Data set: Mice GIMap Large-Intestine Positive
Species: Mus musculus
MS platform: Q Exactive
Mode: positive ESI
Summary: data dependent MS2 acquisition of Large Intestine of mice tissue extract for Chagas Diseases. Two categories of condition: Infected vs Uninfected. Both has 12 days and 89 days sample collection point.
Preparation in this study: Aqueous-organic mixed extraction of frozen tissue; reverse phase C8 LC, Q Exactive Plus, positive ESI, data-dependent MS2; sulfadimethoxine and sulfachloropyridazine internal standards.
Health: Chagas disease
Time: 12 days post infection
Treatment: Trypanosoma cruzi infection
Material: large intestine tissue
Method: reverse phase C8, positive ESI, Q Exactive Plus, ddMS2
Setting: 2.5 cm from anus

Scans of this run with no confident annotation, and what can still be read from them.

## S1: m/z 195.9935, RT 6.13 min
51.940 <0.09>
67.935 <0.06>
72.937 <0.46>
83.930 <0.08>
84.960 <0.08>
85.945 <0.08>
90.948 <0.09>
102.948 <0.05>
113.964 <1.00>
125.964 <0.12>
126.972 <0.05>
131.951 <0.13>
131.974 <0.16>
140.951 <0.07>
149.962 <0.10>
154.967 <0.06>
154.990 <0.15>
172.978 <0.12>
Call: Likely inorganic or metal-containing ion.

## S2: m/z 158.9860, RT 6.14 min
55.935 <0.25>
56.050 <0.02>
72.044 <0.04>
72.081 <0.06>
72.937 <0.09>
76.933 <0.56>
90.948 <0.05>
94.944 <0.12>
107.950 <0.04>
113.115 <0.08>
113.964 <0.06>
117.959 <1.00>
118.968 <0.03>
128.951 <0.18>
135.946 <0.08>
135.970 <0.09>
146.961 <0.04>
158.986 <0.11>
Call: Probably not a sample metabolite as such: chromium adduct ion, CrC3H6N3Na+.

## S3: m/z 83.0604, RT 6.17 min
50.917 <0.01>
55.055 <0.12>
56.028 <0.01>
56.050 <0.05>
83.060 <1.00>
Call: The ion is C4H7N2+. This scan alone may not settle the call.

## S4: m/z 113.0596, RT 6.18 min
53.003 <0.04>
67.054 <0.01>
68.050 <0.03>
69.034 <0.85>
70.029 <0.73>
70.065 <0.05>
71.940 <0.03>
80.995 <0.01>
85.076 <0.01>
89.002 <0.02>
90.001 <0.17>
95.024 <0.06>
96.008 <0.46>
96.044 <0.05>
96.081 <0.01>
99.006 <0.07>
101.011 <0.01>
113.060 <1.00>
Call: The ion is C6H9O2+.

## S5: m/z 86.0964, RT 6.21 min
53.003 <0.01>
56.050 <0.01> [C3H6N+ (C2H6 lost)]
57.058 <0.02>
58.065 <0.05> [C3H8N+ (C2H4 lost)]
68.050 <0.02>
69.034 <0.11>
69.070 <0.14> [C5H9+ (NH3 lost)]
70.073 <0.01>
71.073 <0.01>
86.096 <1.00> [precursor]
Call: Ion C5H12N+, likely [M+H]+ of C5H11N; structure open.
Candidates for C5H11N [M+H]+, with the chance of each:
- pentan-2-imine, CCCC(C)=N 0.07
- Piperidine, C1CCNCC1 0.07
- something else 0.86

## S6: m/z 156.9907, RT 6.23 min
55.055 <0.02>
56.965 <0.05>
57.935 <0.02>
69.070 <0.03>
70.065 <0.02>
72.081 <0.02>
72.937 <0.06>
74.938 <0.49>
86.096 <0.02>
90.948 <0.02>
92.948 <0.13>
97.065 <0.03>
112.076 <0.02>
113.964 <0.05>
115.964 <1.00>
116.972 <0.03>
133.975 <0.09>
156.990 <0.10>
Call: Likely inorganic or metal-containing ion.

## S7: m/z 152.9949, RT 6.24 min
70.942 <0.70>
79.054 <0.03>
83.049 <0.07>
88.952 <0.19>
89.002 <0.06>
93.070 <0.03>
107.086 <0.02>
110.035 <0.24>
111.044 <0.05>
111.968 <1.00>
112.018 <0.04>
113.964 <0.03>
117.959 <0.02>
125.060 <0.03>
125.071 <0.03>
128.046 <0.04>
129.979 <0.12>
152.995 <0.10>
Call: Likely inorganic or metal-containing ion. This scan alone may not settle the call.

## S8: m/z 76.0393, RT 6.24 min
58.029 <0.26> [C2H4NO+ (H2O lost)]
58.065 <0.12>
58.995 <0.01>
76.039 <1.00> [precursor]
Call: Ion C2H6NO2+, likely [M+H]+ of C2H5NO2; structure open. Likely class: Carboxylic acids and derivatives.
Candidates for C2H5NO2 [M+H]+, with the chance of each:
- Glycine, NCC(=O)O 0.38
- 2-hydroxyacetamide, NC(=O)CO 0.03
- something else 0.59
